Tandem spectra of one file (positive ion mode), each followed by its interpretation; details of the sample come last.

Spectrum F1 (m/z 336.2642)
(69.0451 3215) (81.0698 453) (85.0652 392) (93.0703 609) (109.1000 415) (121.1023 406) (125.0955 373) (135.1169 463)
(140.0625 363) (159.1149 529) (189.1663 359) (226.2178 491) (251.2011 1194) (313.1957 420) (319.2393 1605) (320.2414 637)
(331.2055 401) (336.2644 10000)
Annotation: Tentative composition C19H34N3O2+. A better scan would help confirm this. Confidence 0.74. Retention time: 4.6 min.
Peaks:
69.0451 = C3H5N2+
81.0698 = C6H9+
85.0652 = C5H9O+
93.0703 = C7H9+
109.1000 = C8H13+
125.0955 = C8H13O+
135.1169 = C10H15+
140.0625 = C11H8+•
251.2011 = C16H27O2+ loss of C3H7N3
336.2644 = C19H34N3O2+ (precursor)

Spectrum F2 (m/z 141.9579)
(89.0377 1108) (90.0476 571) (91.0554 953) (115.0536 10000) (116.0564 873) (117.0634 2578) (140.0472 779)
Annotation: Unassigned. Retention time: 1.2 min.

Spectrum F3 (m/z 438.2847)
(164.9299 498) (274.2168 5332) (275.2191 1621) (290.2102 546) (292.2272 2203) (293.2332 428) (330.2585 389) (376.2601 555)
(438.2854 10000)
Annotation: Tentative composition C24H40NO6+. Confidence 0.57. Retention time: 4.8 min.
Peaks:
274.2168 = C18H28NO+ loss of C6H12O5
290.2102 = C18H28NO2+ loss of C6H12O4
292.2272 = C18H30NO2+ loss of C6H10O4
376.2601 = C23H36O4+•
438.2854 = C24H40NO6+ (precursor)

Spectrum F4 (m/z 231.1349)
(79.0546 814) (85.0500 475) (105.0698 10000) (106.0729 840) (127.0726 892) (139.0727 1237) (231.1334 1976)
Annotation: [M+H]+ of C11H14N6; best candidate, uncertain: 2-N-[(2-methylphenyl)methyl]-1,3,5-triazine-2,4,6-triamine, Cc1ccccc1CNc1nc(N)nc(N)n1. Likely class: Benzene and substituted derivatives. Confidence 0.50. Retention time: 3.6 min.
Chance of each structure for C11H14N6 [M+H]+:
0.50 2-N-[(2-methylphenyl)methyl]-1,3,5-triazine-2,4,6-triamine, Cc1ccccc1CNc1nc(N)nc(N)n1
0.04 2-N-[(4-methylphenyl)methyl]-1,3,5-triazine-2,4,6-triamine, Cc1ccc(CNc2nc(N)nc(N)n2)cc1
0.46 other
Peaks:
79.0546 = C6H7+ loss of C5H8N6
231.1334 = C11H15N6+ (precursor)

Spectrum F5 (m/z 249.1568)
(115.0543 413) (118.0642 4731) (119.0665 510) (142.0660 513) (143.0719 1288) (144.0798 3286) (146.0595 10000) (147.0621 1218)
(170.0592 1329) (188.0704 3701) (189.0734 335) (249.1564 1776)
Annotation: Tentative composition C12H22N2NaO2+. This ion alone may not settle the call. Much of the strong signal is not assigned to this ion. Retention time: 1.9 min.

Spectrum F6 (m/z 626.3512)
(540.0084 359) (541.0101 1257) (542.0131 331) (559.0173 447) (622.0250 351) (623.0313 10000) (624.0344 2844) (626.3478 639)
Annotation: Tentative composition C32H52NO11+. A better scan would help confirm this. Much of the strong signal is not assigned to this ion. Retention time: 4.7 min.

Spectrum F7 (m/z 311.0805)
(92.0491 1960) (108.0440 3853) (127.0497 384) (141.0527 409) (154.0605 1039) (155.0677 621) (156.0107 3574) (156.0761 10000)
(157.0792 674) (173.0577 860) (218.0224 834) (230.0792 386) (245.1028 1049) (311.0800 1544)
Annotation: Likely Sulfadimethoxine, COc1cc(NS(=O)(=O)c2ccc(N)cc2)nc(OC)n1 (C12H14N4O4S, [M+H]+). Likely class: Benzene and substituted derivatives. Confidence 0.79. Retention time: 4.5 min.
Chance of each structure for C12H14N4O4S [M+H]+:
0.79 Sulfadimethoxine, COc1cc(NS(=O)(=O)c2ccc(N)cc2)nc(OC)n1
0.09 sulphamoprine, COc1cc(OC)nc(NS(=O)(=O)c2ccc(N)cc2)n1
0.05 Sulfadoxine, COc1ncnc(NS(=O)(=O)c2ccc(N)cc2)c1OC
0.07 other
Peaks:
92.0491 = C6H6N+ (piece *c1ccc(N)cc1)
108.0440 = C6H6NO+
154.0605 = C6H8N3O2+ (piece *Nc1cc(OC)nc(OC)n1)
156.0107 = C6H6NO2S+ (piece *S(=O)(=O)c1ccc(N)cc1)
156.0761 = C6H10N3O2+ (piece *Nc1cc(OC)nc(OC)n1)
218.0224 = C6H8N3O4S+ (piece *S(=O)(=O)Nc1cc(OC)nc(OC)n1)
245.1028 = C12H13N4O2+ loss of H2O2S
311.0800 = C12H15N4O4S+ (precursor)

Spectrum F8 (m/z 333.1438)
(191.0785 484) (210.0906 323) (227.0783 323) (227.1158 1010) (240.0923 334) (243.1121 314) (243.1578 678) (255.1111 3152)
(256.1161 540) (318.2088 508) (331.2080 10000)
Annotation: Ion formula C17H21N2O5+; adduct and structure open. A better scan would help confirm this. Much of the strong signal is not assigned to this ion. Retention time: 4.4 min.

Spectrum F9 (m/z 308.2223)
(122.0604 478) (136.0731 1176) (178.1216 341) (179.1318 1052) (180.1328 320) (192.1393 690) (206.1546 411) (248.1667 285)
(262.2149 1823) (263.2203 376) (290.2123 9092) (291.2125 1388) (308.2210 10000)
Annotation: Likely formula C18H29NO3 ([M+H]+, ion C18H30NO3+). A better scan would help confirm this. Confidence 0.90. Retention time: 4.8 min.
Chance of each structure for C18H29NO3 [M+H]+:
0.05 1-hydroxy-12-(5-hydroxy-6-methylpyridin-2-yl)dodecan-6-one, Cc1nc(CCCCCCC(=O)CCCCCO)ccc1O
0.03 12-(4-hydroxyanilino)dodecanoic acid, O=C(O)CCCCCCCCCCCNc1ccc(O)cc1
0.03 O=C(O)CC1(CN2CC3(CCCCC3)CC2=O)CCCCC1
0.89 other
Peaks:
122.0604 = C7H8NO+ loss of C11H22O2
206.1546 = C13H20NO+ loss of C5H10O2
262.2149 = C17H28NO+ loss of CH2O2
290.2123 = C18H28NO2+ loss of H2O
308.2210 = C18H30NO3+ (precursor)

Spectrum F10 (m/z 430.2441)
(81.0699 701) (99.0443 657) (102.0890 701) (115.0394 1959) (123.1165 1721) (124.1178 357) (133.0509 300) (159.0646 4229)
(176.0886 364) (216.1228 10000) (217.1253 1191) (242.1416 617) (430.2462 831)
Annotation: Likely COC(=O)CCC(=O)OCCN1C(C)(C)CC(OC(=O)CCC(=O)OC)CC1(C)C (C21H35NO8, [M+H]+). Likely class: Carboxylic acids and derivatives. Confidence 0.78. Retention time: 4.0 min.
Chance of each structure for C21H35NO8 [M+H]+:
0.78 COC(=O)CCC(=O)OCCN1C(C)(C)CC(OC(=O)CCC(=O)OC)CC1(C)C
0.22 other
Peaks:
81.0699 = C6H9+
99.0443 = C5H7O2+
115.0394 = C5H7O3+ (piece *C(=O)CCC(=O)OC)
123.1165 = C9H15+
159.0646 = C7H11O4+ (piece *CCOC(=O)CCC(=O)OC)
216.1228 = C10H18NO4+
430.2462 = C21H36NO8+ (precursor)

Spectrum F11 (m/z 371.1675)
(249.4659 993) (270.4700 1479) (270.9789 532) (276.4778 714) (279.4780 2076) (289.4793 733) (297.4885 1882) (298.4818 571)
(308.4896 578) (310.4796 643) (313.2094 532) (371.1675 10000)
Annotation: Tentative composition C16H28NaO8+. A better scan would help confirm this. Retention time: 4.6 min.

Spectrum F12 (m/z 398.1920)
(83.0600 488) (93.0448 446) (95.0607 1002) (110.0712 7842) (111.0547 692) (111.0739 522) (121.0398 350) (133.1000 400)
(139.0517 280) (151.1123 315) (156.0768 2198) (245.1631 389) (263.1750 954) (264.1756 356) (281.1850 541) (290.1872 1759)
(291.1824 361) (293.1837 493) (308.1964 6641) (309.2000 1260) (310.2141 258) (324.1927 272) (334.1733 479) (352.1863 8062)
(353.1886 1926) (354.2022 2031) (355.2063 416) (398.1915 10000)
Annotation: Likely formula C18H27N3O7 ([M+H]+, ion C18H28N3O7+). Confidence 0.90. Retention time: 3.0 min.
Chance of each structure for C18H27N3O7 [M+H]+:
0.17 O=C(CCCCCCCCC(C(=O)O)C(=O)O)NC(Cc1cnc[nH]1)C(=O)O (in silico)
0.83 other
Peaks:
83.0600 = C4H7N2+
93.0448 = C5H5N2+
95.0607 = C5H7N2+
110.0712 = C5H8N3+
111.0547 = C5H7N2O+
121.0398 = C6H5N2O+
133.1000 = C10H13+
156.0768 = C6H10N3O2+
245.1631 = C15H21N2O+ loss of C3H7NO6
263.1750 = C15H23N2O2+ loss of C3H5NO5
281.1850 = C15H25N2O3+ loss of C3H3NO4
290.1872 = C16H24N3O2+ loss of C2H4O5
293.1837 = C16H25N2O3+ loss of C2H3NO4
308.1964 = C16H26N3O3+ loss of C2H2O4
334.1733 = C17H24N3O4+ loss of CH2O2 + H2O
352.1863 = C17H26N3O5+ loss of CH2O2
354.2022 = C17H28N3O5+ loss of CO2
398.1915 = C18H28N3O7+ (precursor)

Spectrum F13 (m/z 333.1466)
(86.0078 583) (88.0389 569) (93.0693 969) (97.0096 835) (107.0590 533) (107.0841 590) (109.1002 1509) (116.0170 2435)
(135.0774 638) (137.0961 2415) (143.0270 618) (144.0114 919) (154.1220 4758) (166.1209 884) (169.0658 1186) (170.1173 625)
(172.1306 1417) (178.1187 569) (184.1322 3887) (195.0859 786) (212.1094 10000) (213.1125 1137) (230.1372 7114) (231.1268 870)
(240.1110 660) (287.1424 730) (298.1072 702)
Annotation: Likely formula C14H24N2O5S ([M+H]+, ion C14H25N2O5S+). Likely class: Carboxylic acids and derivatives. Confidence 0.85. Retention time: 4.0 min.
Chance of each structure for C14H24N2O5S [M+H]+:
0.17 O=C(O)CCCCCCCC1NC(C(=O)NCC(=O)O)CS1 (in silico)
0.83 other
Peaks:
88.0389 = C3H6NO2+
93.0693 = C7H9+
97.0096 = C5H5S+
107.0590 = C6H7N2+
107.0841 = C8H11+
109.1002 = C8H13+
116.0170 = C4H6NOS+
137.0961 = C9H13O+ loss of C5H12N2O4S
143.0270 = C5H7N2OS+ loss of C9H18O4
144.0114 = C5H6NO2S+ loss of C9H19NO3
154.1220 = C9H16NO+ loss of C5H9NO4S
166.1209 = C10H16NO+ loss of C4H9NO4S
170.1173 = C9H16NO2+ loss of C5H9NO3S
184.1322 = C10H18NO2+ loss of C4H7NO3S
212.1094 = C11H18NOS+ loss of C3H7NO4
230.1372 = C11H20NO4+ loss of C3H5NOS
287.1424 = C13H23N2O3S+ loss of CH2O2

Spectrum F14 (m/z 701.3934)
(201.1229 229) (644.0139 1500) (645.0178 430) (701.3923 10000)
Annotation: Tentative composition C30H62NaO16+. This ion alone may not settle the call. Retention time: 4.1 min.

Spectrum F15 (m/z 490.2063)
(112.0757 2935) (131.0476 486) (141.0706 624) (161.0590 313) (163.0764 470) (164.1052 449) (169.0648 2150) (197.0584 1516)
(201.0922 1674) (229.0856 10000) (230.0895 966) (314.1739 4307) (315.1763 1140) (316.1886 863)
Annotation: Likely formula C25H31NO9 ([M+H]+, ion C25H32NO9+). Likely class: Organooxygen compounds. Confidence 0.89. Retention time: 5.0 min.
Chance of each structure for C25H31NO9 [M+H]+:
0.15 COc1cc(C=CC=CC=CC(=O)N2CCCCC2)ccc1OC1OC(C(=O)O)C(O)C(O)C1O (in silico)
0.85 other
Peaks:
112.0757 = C6H10NO+
131.0476 = C9H7O+
141.0706 = C11H9+
164.1052 = C10H14NO+
169.0648 = C12H9O+
197.0584 = C13H9O2+
229.0856 = C14H13O3+
314.1739 = C19H24NO3+ loss of C6H8O6
316.1886 = C19H26NO3+ loss of C6H6O6

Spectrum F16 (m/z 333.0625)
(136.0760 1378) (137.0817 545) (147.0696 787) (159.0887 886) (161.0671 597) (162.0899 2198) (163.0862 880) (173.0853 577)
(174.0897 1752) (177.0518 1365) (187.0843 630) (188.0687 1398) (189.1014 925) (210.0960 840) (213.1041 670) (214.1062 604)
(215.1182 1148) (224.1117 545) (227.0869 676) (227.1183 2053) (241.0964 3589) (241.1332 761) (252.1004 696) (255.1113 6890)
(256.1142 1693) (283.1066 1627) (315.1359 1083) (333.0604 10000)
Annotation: Ion formula C12H14N4NaO4S+; adduct and structure open. This ion alone may not settle the call. Retention time: 4.5 min.

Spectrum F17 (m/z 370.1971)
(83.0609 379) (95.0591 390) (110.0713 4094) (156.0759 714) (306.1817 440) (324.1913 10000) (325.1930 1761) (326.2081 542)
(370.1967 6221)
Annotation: Likely formula C17H27N3O6 ([M+H]+, ion C17H28N3O6+). Likely class: Carboxylic acids and derivatives. Confidence 0.86. Retention time: 3.1 min.
Chance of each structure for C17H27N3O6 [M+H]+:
0.09 O=C(O)CCCCCCCCC(O)C(=O)NC(Cc1cnc[nH]1)C(=O)O (in silico)
0.05 O=C(O)CCCCCCCC(O)CC(=O)NC(Cc1cnc[nH]1)C(=O)O (in silico)
0.86 other
Peaks:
110.0713 = C5H8N3+
156.0759 = C6H10N3O2+
306.1817 = C16H24N3O3+ loss of CH2O2 + H2O
324.1913 = C16H26N3O4+ loss of CH2O2
326.2081 = C16H28N3O4+ loss of CO2
370.1967 = C17H28N3O6+ (precursor)

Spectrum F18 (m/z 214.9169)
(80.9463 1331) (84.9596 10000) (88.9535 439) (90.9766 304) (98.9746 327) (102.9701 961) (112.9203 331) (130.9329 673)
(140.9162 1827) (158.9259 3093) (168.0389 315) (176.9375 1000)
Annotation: Reads as inorganic or metal-containing ion. Confidence 0.80. Retention time: 0.2 min.

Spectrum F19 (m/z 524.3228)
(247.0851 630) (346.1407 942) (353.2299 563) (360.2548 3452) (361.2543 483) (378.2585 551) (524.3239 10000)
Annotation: Tentative composition C28H46NO8+. A better scan would help confirm this. Retention time: 5.0 min.

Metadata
Organism or sample type: Homo sapiens
Instrument: maXis
Preparation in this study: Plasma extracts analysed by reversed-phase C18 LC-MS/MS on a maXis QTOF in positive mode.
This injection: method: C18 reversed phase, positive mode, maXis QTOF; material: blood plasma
Data set: ONR - Human-Plasma - QTOF
